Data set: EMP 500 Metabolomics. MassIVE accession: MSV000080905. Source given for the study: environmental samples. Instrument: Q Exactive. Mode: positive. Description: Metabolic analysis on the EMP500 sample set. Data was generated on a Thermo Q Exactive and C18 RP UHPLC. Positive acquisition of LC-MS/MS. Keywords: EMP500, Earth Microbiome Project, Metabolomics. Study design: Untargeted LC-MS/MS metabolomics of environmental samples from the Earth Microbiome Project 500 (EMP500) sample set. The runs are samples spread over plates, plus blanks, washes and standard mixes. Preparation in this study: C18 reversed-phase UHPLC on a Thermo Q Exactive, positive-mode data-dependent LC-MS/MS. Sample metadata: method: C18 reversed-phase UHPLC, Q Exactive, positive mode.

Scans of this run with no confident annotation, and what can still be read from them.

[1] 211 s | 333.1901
Dominant [over 30%] at m/z 81.0701 [C6H9+], 83.0493 [C5H7O+], 101.0597 [C5H9O2+], 115.0754 [C6H11O2+].
Intermediate [10 to 30%] at m/z 55.0547 [C4H7+], 67.0546 [C5H7+], 71.0858 [C5H11+], 79.0544 [C6H7+], 91.0543 [C7H7+], 93.0700 [C7H9+], 95.0856 [C7H11+], 107.0854 [C8H11+], 131.0856 [C10H11+], 279.2306.
Result: Ion formula probably C16H29O7+. Estimated probability 0.57.

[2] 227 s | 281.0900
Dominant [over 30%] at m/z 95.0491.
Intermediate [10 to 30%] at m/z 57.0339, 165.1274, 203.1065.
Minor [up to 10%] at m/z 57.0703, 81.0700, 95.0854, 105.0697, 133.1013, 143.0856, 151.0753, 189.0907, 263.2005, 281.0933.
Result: Fragments with one fitting formula: 143.0856 C11H11+, 133.1013 C10H13+, 105.0697 C8H9+, 95.0854 C7H11+, 81.0700 C6H9+, 57.0703 C4H9+, 57.0339 C3H5O+. No confident formula. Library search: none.

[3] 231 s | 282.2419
Dominant [over 30%] at m/z 69.0339 [C4H5O+], 89.0597, 107.0856 [C8H11+], 108.0886, 135.0805 [C9H11O+], 136.0838.
Intermediate [10 to 30%] at m/z 57.0340 [C3H5O+], 81.0701 [C6H9+], 87.0440 [C4H7O2+], 93.0699 [C7H9+], 111.0441 [C6H7O2+], 119.0852 [C9H11+], 121.1012 [C9H13+], 133.0858.
Result: Ion formula probably C17H32NO2+. Estimated probability 0.86.

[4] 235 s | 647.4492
Dominant [over 30%] at m/z 335.2189 [C18H32NaO4+].
Intermediate [10 to 30%] at m/z 109.1011 [C8H13+], 233.1535 [C15H21O2+].
Minor [up to 10%] at m/z 119.0853, 121.1009, 167.1061 [C10H15O2+], 221.1543, 247.1684 [C16H23O2+], 336.2225.
Result: Ion formula probably C36H64NaO8+. This ion alone may not settle the call. Estimated probability 0.72.

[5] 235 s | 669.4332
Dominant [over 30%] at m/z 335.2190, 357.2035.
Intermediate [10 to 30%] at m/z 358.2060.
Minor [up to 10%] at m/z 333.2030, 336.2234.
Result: Ion formula probably C40H61O8+. This ion alone may not settle the call.

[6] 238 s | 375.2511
Dominant [over 30%] at m/z 375.2522 [C23H35O4+ precursor].
Intermediate [10 to 30%] at m/z 67.0545 [C5H7+], 81.0700 [C6H9+], 91.0542 [C7H7+], 93.0698 [C7H9+], 95.0856 [C7H11+], 107.0855 [C8H11+], 131.0857 [C10H11+], 153.0912 [C9H13O2+], 335.2194.
Minor [up to 10%] at m/z 79.0545 [C6H7+], 119.0857 [C9H11+], 133.1011 [C10H13+], 135.0806 [C9H11O+].
Result: Ion formula probably C23H35O4+. Estimated probability 0.68.

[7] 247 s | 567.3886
Dominant [over 30%] at m/z 71.0494 [C4H7O+], 107.0855 [C8H11+], 109.1011 [C8H13+], 125.0963 [C8H13O+], 127.1117 [C8H15O+], 147.1167 [C11H15+], 149.0962 [C10H13O+], 155.1067 [C9H15O2+], 163.1119 [C11H15O+], 165.1275 [C11H17O+], 175.1480 [C13H19+], 193.1586 [C13H21O+], 211.1688 [C13H23O2+], 221.1536 [C14H21O2+].
Result: Ion formula probably C32H55O8+. Estimated probability 0.59.
Candidates for C32H54O8 [M+H]+, with the chance of each: bis[1,5-bis(oxolan-2-yl)pentan-3-yl] hexanedioate, O=C(CCCCC(=O)OC(CCC1CCCO1)CCC1CCCO1)OC(CCC1CCCO1)CCC1CCCO1: 0.19; none of these: 0.81

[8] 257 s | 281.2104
Dominant [over 30%] at m/z 71.0858 [C5H11+], 99.0805 [C6H11O+].
Intermediate [10 to 30%] at m/z 67.0545 [C5H7+], 81.0700 [C6H9+], 91.0542 [C7H7+], 95.0855 [C7H11+], 107.0490 [C7H7O+], 147.1166 [C11H15+], 151.1117 [C10H15O+], 163.1117 [C11H15O+], 165.1275 [C11H17O+], 263.2018 [C17H27O2+ (loss of H2O)].
Minor [up to 10%] at m/z 93.0698 [C7H9+], 175.1114.
Result: A weak lead: FA 17:3;O, C17H28O3, [M+H]+. Estimated probability 0.62.

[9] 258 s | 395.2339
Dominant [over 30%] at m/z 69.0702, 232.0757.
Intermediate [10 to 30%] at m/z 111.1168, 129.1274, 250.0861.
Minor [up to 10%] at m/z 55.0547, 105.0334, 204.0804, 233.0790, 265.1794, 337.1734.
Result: The ion is C24H31N2O3+. Much of the strong signal is not assigned to this ion.

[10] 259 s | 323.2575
Dominant [over 30%] at m/z 81.0700 [C6H9+], 95.0854 [C7H11+], 111.0440 [C6H7O2+], 291.1949.
Intermediate [10 to 30%] at m/z 67.0545 [C5H7+], 93.0700 [C7H9+], 107.0856 [C8H11+], 109.1012 [C8H13+], 121.1012 [C9H13+], 153.0910 [C9H13O2+], 249.1844 [C16H25O2+ (loss of C4H10O)], 263.2005 [C17H27O2+ (loss of C3H8O)], 305.2109, 305.2477 [C20H33O2+ (loss of H2O)].
Result: The ion is C20H35O3+. Estimated probability 1.00.

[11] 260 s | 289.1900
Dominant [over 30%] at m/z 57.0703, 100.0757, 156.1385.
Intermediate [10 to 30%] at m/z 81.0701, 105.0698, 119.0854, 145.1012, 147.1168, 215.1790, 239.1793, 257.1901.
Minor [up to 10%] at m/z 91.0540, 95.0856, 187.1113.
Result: Fragments with one fitting formula: 156.1385 C9H18NO+, 147.1168 C11H15+, 145.1012 C11H13+, 119.0854 C9H11+, 105.0698 C8H9+, 100.0757 C5H10NO+, 95.0856 C7H11+, 91.0540 C7H7+, 81.0701 C6H9+, 57.0703 C4H9+. Candidate ion formulas, none certain: C17H25N2O2+, score 0.26. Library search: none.

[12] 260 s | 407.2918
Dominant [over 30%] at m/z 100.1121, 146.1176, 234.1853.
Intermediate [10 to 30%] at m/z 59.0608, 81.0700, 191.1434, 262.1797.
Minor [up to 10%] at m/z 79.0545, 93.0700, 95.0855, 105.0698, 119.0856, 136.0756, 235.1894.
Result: Fragments with one fitting formula: 146.1176 C7H16NO2+, 119.0856 C9H11+, 105.0698 C8H9+, 100.1121 C6H14N+, 95.0855 C7H11+, 93.0700 C7H9+, 81.0700 C6H9+, 79.0545 C6H7+, 59.0608 C2H7N2+. Candidate ion formulas, none certain: C23H39N2O4+, score 0.16. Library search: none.

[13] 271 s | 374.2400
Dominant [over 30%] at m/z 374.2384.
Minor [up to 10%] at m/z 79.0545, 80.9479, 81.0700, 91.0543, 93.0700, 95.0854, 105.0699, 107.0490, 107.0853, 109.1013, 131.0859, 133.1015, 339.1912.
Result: Fragments with one fitting formula: 133.1015 C10H13+, 131.0859 C10H11+, 109.1013 C8H13+, 107.0853 C8H11+, 105.0699 C8H9+, 95.0854 C7H11+, 93.0700 C7H9+, 91.0543 C7H7+, 81.0700 C6H9+, 79.0545 C6H7+. No confident formula. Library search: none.

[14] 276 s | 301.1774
Dominant [over 30%] at m/z 67.0546 [C5H7+], 81.0700 [C6H9+], 91.0543 [C7H7+], 95.0492 [C6H7O+], 105.0700 [C8H9+].
Intermediate [10 to 30%] at m/z 93.0700 [C7H9+], 95.0855 [C7H11+], 117.0699 [C9H9+], 119.0857 [C9H11+], 131.0856 [C10H11+], 133.1011 [C10H13+], 145.1012 [C11H13+], 161.0962 [C11H13O+], 183.1169 [C14H15+].
Result: Ion formula probably C17H26NaO3+. Estimated probability 0.81.

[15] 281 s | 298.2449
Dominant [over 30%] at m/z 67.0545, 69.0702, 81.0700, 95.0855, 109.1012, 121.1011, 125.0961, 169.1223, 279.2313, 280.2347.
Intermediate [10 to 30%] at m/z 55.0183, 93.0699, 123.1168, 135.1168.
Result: Ion formula probably C18H33O3+. What was isolated is the M+1 isotope of that ion. Estimated probability 0.90.

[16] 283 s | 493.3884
Dominant [over 30%] at m/z 69.0702 [C5H9+], 81.0700 [C6H9+], 93.0699 [C7H9+], 95.0855 [C7H11+], 107.0855 [C8H11+], 109.1012 [C8H13+], 121.1012 [C9H13+], 149.1325 [C11H17+], 177.1638 [C13H21+].
Intermediate [10 to 30%] at m/z 135.1167 [C10H15+], 137.1325 [C10H17+], 149.0961 [C10H13O+], 167.1430 [C11H19O+], 213.1844 [C13H25O2+].
Result: Ion C30H53O5+, likely [M+H]+ of C30H52O5; structure open. Estimated probability 0.80.

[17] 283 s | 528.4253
Dominant [over 30%] at m/z 95.0855 [C7H11+], 107.0855 [C8H11+], 109.1012 [C8H13+], 121.1012 [C9H13+], 149.1325 [C11H17+], 177.1638 [C13H21+], 213.1850 [C13H25O2+].
Intermediate [10 to 30%] at m/z 69.0702 [C5H9+], 81.0699 [C6H9+], 93.0697 [C7H9+], 135.1168 [C10H15+], 167.1430 [C11H19O+], 201.1637 [C15H21+], 457.3665 [C30H49O3+ (loss of H9NO3)].
Result: Ion formula probably C30H58NO6+. Estimated probability 0.82.

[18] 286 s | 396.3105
Dominant [over 30%] at m/z 57.0703 [C4H9+], 59.0607, 69.0702 [C5H9+], 71.0858 [C5H11+], 79.0545 [C6H7+], 81.0700 [C6H9+], 83.0859 [C6H11+], 93.0700 [C7H9+], 105.0702 [C8H9+], 109.1011 [C8H13+], 112.9998, 131.0853 [C10H11+], 145.1012 [C11H13+], 171.1175 [C13H15+].
Result: Ion C23H42NO4+, likely [M+NH4]+ of C23H38O4; structure open. Estimated probability 0.71.
Candidates for C23H38O4 [M+NH4]+, with the chance of each: Meteneprost, C=C1CC(O)C(C=CC(O)C(C)(C)CCCC)C1CC=CCCCC(=O)O: 0.08; CCCCC(C)CC(O)C=CC1C(O)CC2C=C(CCCCC(=O)O)CC21: 0.06; none of these: 0.86

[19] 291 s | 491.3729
Dominant [over 30%] at m/z 93.0699 [C7H9+], 95.0855 [C7H11+], 107.0855 [C8H11+], 109.1012 [C8H13+], 119.0855 [C9H11+], 121.1012 [C9H13+], 135.1168 [C10H15+], 149.0962 [C10H13O+], 149.1326 [C11H17+], 175.1481 [C13H19+], 177.1638 [C13H21+].
Intermediate [10 to 30%] at m/z 69.0702 [C5H9+], 81.0700 [C6H9+], 127.1117 [C8H15O+].
Result: Ion C30H51O5+, likely [M+H]+ of C30H50O5; structure open. Estimated probability 0.72.

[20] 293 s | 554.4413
Dominant [over 30%] at m/z 89.0597, 95.0856 [C7H11+], 109.1012 [C8H13+], 119.0854 [C9H11+], 121.1012 [C9H13+], 175.1482 [C13H19+], 177.1641 [C13H21+], 211.1692 [C13H23O2+].
Intermediate [10 to 30%] at m/z 93.0699 [C7H9+], 107.0854 [C8H11+], 149.0961 [C10H13O+], 149.1325 [C11H17+], 455.3514 [C30H47O3+ (loss of C2H13NO3)], 473.3593.
Result: Ion formula probably C32H60NO6+. Estimated probability 0.50.

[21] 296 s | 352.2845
Dominant [over 30%] at m/z 71.0858 [C5H11+], 99.0804 [C6H11O+], 161.0963 [C11H13O+], 177.1275 [C12H17O+].
Intermediate [10 to 30%] at m/z 57.0704 [C4H9+], 81.0701 [C6H9+], 85.1013 [C6H13+], 89.0599, 91.0542 [C7H7+], 133.1014 [C10H13+], 151.0967, 159.1169 [C12H15+], 257.1904 [C18H25O+ (loss of C3H13NO2)], 275.2009 [C18H27O2+ (loss of C3H11NO)].
Result: Ion formula probably C21H38NO3+. Estimated probability 0.63.

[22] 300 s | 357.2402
Dominant [over 30%] at m/z 97.0649 [C6H9O+], 265.2521 [C18H33O+ (loss of C3HNaO2)], 357.2404 [C21H34NaO3+ precursor].
Minor [up to 10%] at m/z 55.0184 [C3H3O+], 71.0495 [C4H7O+], 81.0700 [C6H9+], 95.0856 [C7H11+], 107.0855, 121.1012, 131.0853, 133.1010, 145.1015, 266.2556, 275.1983.
Result: Ion C21H34NaO3+, likely [M+Na]+ of C21H34O3; structure open. This scan alone may not settle the call. Estimated probability 0.72.

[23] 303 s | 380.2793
Dominant [over 30%] at m/z 347.2583, 348.2614.
Intermediate [10 to 30%] at m/z 69.0702 [C5H9+], 81.0700 [C6H9+], 83.0857 [C6H11+], 91.0544 [C7H7+], 93.0699 [C7H9+], 95.0855 [C7H11+], 107.0855 [C8H11+], 121.1013 [C9H13+], 135.0804 [C9H11O+], 177.1277 [C12H17O+], 209.1539 [C13H21O2+], 380.2800 [C22H38NO4+ precursor].
Result: The ion is C22H38NO4+. Estimated probability 0.99.

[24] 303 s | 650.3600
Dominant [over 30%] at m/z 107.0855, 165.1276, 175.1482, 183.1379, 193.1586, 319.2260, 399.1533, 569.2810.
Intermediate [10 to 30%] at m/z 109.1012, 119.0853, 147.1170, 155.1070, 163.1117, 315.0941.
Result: Fragments with one fitting formula: 165.1276 C11H17O+, 155.1070 C9H15O2+, 147.1170 C11H15+, 119.0853 C9H11+, 109.1012 C8H13+, 107.0855 C8H11+. No confident formula. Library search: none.

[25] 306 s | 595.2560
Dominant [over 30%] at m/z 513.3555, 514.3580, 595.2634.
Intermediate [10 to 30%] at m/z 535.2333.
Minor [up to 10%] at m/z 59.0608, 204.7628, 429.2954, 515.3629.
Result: Neutral losses: C2H4O2 to 535.2333. Fragments with one fitting formula: 59.0608 C2H7N2+. No confident formula. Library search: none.

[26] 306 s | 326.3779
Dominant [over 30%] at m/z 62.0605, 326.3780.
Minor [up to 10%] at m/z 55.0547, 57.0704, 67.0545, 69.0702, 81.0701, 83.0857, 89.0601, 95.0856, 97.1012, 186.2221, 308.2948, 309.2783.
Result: The ion is C22H48N+. This scan alone may not settle the call. Much of the strong signal is not assigned to this ion.

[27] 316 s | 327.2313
Dominant [over 30%] at m/z 89.0597, 133.0857.
Intermediate [10 to 30%] at m/z 69.0701 [C5H9+], 73.0287 [C3H5O2+], 80.9481, 81.0699 [C6H9+], 82.9452, 90.9767, 93.0700 [C7H9+], 159.1167 [C12H15+], 173.1327 [C13H17+], 327.2308 [C22H31O2+ precursor].
Minor [up to 10%] at m/z 109.1015 [C8H13+], 121.1015 [C9H13+].
Result: Ion formula probably C22H31O2+. Estimated probability 0.83.

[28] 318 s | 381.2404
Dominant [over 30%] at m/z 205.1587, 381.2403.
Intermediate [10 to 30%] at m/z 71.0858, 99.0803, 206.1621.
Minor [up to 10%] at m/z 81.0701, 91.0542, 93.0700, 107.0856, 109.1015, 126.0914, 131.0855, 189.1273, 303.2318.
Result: Fragments with one fitting formula: 131.0855 C10H11+, 126.0914 C7H12NO+, 109.1015 C8H13+, 107.0856 C8H11+, 93.0700 C7H9+, 91.0542 C7H7+, 81.0701 C6H9+, 71.0858 C5H11+. Candidate ion formulas, none certain: C17H37N2O5S+, score 0.26. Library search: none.

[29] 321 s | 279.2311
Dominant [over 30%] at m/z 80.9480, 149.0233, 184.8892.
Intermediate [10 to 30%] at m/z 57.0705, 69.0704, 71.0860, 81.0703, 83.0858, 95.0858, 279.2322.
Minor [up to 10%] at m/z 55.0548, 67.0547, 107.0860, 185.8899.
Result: Ion formula probably C18H31O2+. Much of the strong signal is not assigned to this ion.
